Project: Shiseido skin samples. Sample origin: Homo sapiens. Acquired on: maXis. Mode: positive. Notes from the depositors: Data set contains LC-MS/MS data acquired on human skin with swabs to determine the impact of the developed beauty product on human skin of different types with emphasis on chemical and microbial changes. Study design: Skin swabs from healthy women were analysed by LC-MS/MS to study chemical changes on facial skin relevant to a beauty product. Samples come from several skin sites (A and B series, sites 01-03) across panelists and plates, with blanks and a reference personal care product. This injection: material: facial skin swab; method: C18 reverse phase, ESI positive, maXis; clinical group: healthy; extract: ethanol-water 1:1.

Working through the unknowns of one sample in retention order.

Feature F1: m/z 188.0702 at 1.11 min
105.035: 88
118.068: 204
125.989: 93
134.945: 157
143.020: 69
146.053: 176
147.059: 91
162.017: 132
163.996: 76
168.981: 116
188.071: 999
The ion is C11H10NO2+. A better scan would help confirm this.

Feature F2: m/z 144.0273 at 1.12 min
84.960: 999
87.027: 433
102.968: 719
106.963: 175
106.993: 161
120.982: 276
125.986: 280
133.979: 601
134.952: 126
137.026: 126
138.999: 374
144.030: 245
Likely inorganic or metal-containing ion. A better scan would help confirm this.

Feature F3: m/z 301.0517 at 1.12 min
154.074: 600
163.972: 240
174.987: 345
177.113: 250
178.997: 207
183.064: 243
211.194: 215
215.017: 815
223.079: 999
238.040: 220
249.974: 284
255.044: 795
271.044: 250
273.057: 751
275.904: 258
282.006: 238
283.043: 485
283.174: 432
Neutral losses: H2O to 283.043, CO to 273.057, CH2O2 to 255.044. Tentative formulas, best first: C11H14ClN4O2S+ 0.11.
